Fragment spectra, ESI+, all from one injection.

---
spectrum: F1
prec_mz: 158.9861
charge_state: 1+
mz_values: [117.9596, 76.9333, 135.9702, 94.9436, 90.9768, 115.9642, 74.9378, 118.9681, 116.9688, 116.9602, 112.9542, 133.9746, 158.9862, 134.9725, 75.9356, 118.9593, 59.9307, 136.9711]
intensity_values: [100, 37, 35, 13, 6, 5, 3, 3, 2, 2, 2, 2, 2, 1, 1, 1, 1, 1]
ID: Likely inorganic or metal-containing ion. Estimated probability 0.80. Elutes at 11.9 min.

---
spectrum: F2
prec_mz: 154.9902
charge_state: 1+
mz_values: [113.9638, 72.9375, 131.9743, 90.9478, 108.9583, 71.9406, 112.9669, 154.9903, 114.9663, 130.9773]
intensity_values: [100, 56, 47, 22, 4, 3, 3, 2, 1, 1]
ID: Likely inorganic or metal-containing ion. Estimated probability 0.80. Elutes at 11.9 min.

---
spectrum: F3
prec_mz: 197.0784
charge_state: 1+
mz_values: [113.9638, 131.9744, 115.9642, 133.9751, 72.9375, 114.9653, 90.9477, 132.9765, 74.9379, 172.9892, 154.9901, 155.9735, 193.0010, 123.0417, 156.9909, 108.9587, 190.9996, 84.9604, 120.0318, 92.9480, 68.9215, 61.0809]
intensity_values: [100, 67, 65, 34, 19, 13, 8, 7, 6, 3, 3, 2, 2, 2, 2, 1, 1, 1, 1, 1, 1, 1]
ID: Likely inorganic or metal-containing ion. Estimated probability 0.80. Elutes at 12.0 min.

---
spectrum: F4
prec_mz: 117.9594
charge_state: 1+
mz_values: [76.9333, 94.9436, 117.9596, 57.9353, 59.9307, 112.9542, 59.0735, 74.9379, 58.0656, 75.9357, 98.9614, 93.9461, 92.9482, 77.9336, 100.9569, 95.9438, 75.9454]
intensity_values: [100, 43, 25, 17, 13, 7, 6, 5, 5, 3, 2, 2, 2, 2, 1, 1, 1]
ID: Likely inorganic or metal-containing ion. Estimated probability 0.80. Elutes at 11.9 min.

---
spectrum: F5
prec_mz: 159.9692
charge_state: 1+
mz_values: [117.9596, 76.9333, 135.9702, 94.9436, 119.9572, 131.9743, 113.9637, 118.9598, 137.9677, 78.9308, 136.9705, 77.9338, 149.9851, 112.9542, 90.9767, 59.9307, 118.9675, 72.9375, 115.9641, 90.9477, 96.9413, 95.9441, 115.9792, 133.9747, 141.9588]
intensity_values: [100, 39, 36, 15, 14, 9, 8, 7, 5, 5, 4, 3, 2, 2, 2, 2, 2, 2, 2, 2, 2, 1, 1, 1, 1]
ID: Likely inorganic or metal-containing ion. Estimated probability 0.80. Elutes at 12.0 min.

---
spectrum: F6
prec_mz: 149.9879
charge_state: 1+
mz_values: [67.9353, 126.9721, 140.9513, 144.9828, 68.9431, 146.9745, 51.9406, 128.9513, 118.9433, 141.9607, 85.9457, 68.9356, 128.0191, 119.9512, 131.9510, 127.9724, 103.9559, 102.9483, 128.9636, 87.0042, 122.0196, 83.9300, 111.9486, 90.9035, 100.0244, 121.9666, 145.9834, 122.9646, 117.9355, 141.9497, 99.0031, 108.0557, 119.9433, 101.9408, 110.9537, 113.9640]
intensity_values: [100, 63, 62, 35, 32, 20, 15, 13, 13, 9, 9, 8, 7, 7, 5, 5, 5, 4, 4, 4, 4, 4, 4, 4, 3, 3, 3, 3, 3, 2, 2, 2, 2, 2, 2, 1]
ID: Likely inorganic or metal-containing ion. Estimated probability 0.80. Elutes at 11.9 min.

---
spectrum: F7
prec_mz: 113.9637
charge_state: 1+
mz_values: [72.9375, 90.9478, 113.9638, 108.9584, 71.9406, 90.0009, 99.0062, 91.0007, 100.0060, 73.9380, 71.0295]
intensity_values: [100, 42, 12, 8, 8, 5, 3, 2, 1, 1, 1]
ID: Probably not a sample metabolite as such: iron adduct ion, FeC2H4NO+. Estimated probability 0.97. Elutes at 11.9 min.

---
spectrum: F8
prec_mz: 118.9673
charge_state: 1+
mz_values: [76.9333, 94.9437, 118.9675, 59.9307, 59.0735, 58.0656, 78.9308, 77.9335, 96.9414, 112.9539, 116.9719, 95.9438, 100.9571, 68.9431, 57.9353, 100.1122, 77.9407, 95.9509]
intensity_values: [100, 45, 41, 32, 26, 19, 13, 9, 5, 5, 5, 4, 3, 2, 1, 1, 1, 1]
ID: Likely inorganic or metal-containing ion. Estimated probability 0.80. Elutes at 11.9 min.

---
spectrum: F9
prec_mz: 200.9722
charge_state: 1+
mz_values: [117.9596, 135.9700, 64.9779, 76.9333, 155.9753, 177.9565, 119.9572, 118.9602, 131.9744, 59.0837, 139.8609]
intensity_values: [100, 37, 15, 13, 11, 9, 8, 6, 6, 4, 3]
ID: Likely inorganic or metal-containing ion. Estimated probability 0.80. Elutes at 11.9 min.

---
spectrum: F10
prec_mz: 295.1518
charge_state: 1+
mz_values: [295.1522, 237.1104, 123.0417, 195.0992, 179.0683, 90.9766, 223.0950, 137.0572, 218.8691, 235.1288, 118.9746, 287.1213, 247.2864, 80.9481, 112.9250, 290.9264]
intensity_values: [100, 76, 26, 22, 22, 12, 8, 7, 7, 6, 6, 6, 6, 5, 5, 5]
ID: C14H24NaO5+; most likely C14H24O5 as [M+Na]+. No structure assigned. Estimated probability 0.79. Elutes at 12.0 min.
Ranked candidates for C14H24O5 [M+Na]+: CC(CC1COC(C)(C)O1)C1OC(C)(C)OC1C=O, p=0.10 | CC=CC1OC(C)(C)OC1C(O)C1COC(C)(C)O1, p=0.05 | none of these, p=0.85
Annotated peaks: 123.0417 = C5H8NaO2+ | 137.0572 = C6H10NaO2+ | 179.0683 = C8H12NaO3+ | 195.0992 = C9H16NaO3+ | 223.0950 = C10H16NaO4+ | 237.1104 = C11H18NaO4+ | 295.1522 = C14H24NaO5+ precursor

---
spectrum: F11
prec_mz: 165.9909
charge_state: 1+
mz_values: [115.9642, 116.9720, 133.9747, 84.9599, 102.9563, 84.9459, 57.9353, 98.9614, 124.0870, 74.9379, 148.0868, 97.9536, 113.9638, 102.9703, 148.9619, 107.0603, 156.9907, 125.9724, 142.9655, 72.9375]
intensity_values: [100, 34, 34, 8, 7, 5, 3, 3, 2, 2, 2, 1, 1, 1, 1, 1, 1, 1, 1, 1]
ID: Likely inorganic or metal-containing ion. Estimated probability 0.80. Elutes at 11.9 min.

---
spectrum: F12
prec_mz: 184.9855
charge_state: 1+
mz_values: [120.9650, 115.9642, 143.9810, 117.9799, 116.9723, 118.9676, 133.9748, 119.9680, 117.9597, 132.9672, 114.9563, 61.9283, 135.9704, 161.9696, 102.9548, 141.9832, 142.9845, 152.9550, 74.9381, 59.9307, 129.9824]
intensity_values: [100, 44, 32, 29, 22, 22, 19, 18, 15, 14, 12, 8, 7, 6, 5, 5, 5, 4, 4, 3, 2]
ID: Likely inorganic or metal-containing ion. Estimated probability 0.80. Elutes at 11.9 min.

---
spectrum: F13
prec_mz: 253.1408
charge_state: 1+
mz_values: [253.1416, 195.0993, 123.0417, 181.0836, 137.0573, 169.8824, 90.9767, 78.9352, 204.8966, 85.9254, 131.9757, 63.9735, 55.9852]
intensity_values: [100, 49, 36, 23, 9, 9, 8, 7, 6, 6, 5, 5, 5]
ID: Ion formula probably C12H22NaO4+. Estimated probability 0.89. Elutes at 11.9 min.
Ranked candidates for C12H22O4 [M+Na]+: 9-oxo-9-propan-2-yloxynonanoic acid, CC(C)OC(=O)CCCCCCCC(=O)O (in silico), p=0.09 | C=CC1OC(C)(C)OC1(C)CC(OC)OC, p=0.04 | none of these, p=0.87
Annotated peaks: 123.0417 = C5H8NaO2+ | 137.0573 = C6H10NaO2+ | 181.0836 = C8H14NaO3+ | 195.0993 = C9H16NaO3+ | 253.1416 = C12H22NaO4+ precursor

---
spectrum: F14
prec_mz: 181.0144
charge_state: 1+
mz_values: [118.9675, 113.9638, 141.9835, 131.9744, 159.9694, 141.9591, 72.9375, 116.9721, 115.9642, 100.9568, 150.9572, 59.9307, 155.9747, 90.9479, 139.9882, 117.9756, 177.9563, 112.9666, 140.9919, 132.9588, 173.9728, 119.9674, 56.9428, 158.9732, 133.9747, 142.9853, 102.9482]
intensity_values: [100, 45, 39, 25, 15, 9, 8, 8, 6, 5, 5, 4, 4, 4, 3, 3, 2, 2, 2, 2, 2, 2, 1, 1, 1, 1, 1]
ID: Likely inorganic or metal-containing ion. Estimated probability 0.80. Elutes at 12.0 min.

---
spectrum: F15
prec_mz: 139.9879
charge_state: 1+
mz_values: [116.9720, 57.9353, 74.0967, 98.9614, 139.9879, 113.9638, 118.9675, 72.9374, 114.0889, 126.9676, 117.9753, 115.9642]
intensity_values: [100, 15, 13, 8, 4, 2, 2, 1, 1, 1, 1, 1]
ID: Likely inorganic or metal-containing ion. This scan alone may not settle the call. Estimated probability 0.78. Elutes at 11.9 min.

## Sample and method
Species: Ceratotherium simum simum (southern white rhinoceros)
Instrument: Q Exactive
Study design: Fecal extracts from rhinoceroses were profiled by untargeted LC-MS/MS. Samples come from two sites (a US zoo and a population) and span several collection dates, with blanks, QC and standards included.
Extract: methanol-water (1:1)
Sex: male
Material: feces
Health: healthy
Method: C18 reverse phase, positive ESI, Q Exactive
Study: SD Zoo - Rhino fecal samples 2019
Accession: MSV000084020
